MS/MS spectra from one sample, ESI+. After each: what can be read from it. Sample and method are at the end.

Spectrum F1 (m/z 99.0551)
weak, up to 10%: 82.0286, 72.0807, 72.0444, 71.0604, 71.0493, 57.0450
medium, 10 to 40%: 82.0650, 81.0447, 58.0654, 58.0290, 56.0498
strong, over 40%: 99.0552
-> The ion is C4H7N2O+. (p = 1.00). RT 220 s.
Peak formulas, by exact mass: 56.0498 = C3H6N+ (HNCO lost); 57.0450 = C2H5N2+ (C2H2O lost); 58.0290 = C2H4NO+ (C2H3N lost); 71.0604 = C3H7N2+ (CO lost); 72.0444 = C3H6NO+ (HCN lost); 81.0447 = C4H5N2+ (H2O lost); 82.0286 = C4H4NO+ (NH3 lost); 99.0552 = C4H7N2O+ (precursor)

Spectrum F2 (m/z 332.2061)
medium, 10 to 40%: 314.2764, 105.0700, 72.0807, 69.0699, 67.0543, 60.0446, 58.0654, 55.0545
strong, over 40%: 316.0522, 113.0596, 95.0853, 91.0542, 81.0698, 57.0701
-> Tentative composition C16H30NO6+. This scan alone may not settle the call. (p = 0.75). RT 218 s.
Peak formulas, by exact mass: 55.0545 = C4H7+; 57.0701 = C4H9+; 58.0654 = C3H8N+; 60.0446 = C2H6NO+; 67.0543 = C5H7+; 69.0699 = C5H9+; 72.0807 = C4H10N+; 81.0698 = C6H9+; 91.0542 = C7H7+; 95.0853 = C7H11+; 105.0700 = C8H9+; 113.0596 = C6H9O2+

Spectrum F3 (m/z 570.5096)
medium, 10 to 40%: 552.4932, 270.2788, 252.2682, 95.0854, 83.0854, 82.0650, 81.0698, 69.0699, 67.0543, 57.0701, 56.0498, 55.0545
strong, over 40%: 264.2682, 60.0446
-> Tentatively the lipid Cer 34:1;O4 (C34H67NO5, [M+H]+). (p = 0.84). RT 218 s.
Peak formulas, by exact mass: 55.0545 = C4H7+; 56.0498 = C3H6N+; 57.0701 = C4H9+; 60.0446 = C2H6NO+; 67.0543 = C5H7+; 69.0699 = C5H9+; 81.0698 = C6H9+; 82.0650 = C5H8N+; 83.0854 = C6H11+; 95.0854 = C7H11+; 252.2682 = C17H34N+; 264.2682 = C18H34N+; 270.2788 = C17H36NO+

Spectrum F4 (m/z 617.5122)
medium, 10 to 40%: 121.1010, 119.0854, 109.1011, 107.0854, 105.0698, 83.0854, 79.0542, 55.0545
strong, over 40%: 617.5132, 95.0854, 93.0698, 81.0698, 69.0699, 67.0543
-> Tentative composition C39H69O5+. RT 216 s.
Peak formulas, by exact mass: 55.0545 = C4H7+; 67.0543 = C5H7+; 69.0699 = C5H9+; 79.0542 = C6H7+; 81.0698 = C6H9+; 83.0854 = C6H11+; 93.0698 = C7H9+; 95.0854 = C7H11+; 105.0698 = C8H9+; 107.0854 = C8H11+; 109.1011 = C8H13+; 119.0854 = C9H11+; 121.1010 = C9H13+; 617.5132 = C39H69O5+ (precursor)

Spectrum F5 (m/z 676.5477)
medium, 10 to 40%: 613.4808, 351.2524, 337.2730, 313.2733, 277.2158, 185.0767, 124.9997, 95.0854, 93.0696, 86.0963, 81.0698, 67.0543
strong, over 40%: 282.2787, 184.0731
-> Fragments with one fitting formula: 95.0854 C7H11+, 93.0696 C7H9+, 86.0963 C5H12N+, 81.0698 C6H9+, 67.0543 C5H7+. RT 226 s.

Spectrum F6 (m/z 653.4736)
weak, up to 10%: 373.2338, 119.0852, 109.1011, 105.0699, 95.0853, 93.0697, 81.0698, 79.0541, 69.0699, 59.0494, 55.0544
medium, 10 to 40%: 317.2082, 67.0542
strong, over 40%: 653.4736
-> Tentative composition C39H66NaO6+. RT 226 s.
Peak formulas, by exact mass: 55.0544 = C4H7+; 59.0494 = C3H7O+; 67.0542 = C5H7+; 69.0699 = C5H9+; 79.0541 = C6H7+; 81.0698 = C6H9+; 93.0697 = C7H9+; 95.0853 = C7H11+; 105.0699 = C8H9+; 109.1011 = C8H13+; 119.0852 = C9H11+; 317.2082 = C18H30NaO3+; 373.2338 = C21H34NaO4+; 653.4736 = C39H66NaO6+ (precursor)

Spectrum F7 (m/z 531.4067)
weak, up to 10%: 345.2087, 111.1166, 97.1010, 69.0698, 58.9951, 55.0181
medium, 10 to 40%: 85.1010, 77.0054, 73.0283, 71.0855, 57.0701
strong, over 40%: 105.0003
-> [M+H]+ of C30H58O5S; probably CCCCCCCCCCCCOC(=O)CCSCCC(=O)OCCCCCCC(O)CCCCC or a near isomer. (p = 0.87). RT 225 s.
Possible structures for C30H58O5S [M+H]+ (probability): 0.30 Didodecyl 3,3'-sulphinylbispropionate, CCCCCCCCCCCCOC(=O)CC[S+]([O-])CCC(=O)OCCCCCCCCCCCC; 0.05 CCCCCCCCCCCCOC(=O)CCSCCC(=O)OCCCCCCC(O)CCCCC; 0.04 CCCCCCCCCCCCOC(=O)CCSCC(O)C(=O)OCCCCCCCCCCCC; 0.03 CC(C)CCCCCCCCCOC(=O)CC[S+]([O-])CCC(=O)OCCCCCCCCCC(C)C (in silico); 0.03 CCCCCCCCCCCCOC(=O)CCSCCC(=O)OCCCCCCCCCCCCO (in silico); 0.55 not listed
Peak formulas, by exact mass: 55.0181 = C3H3O+; 57.0701 = C4H9+; 58.9951 = C2H3S+; 69.0698 = C5H9+; 71.0855 = C5H11+; 73.0283 = C3H5O2+; 77.0054 = C2H5OS+; 85.1010 = C6H13+; 97.1010 = C7H13+; 105.0003 = C3H5O2S+; 111.1166 = C8H15+; 345.2087 = C18H33O4S+

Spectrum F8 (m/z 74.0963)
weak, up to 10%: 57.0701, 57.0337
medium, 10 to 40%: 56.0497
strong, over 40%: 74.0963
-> Tentative composition C4H12N+. RT 224 s.

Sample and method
Species: Mus musculus
MS platform: Q Exactive
Material: stomach tissue
Method: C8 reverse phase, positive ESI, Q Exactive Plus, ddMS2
Stomach position: middle
Health: Chagas disease (infected)
Time: 89 days
Project: Mice GIMap Stomach Positive
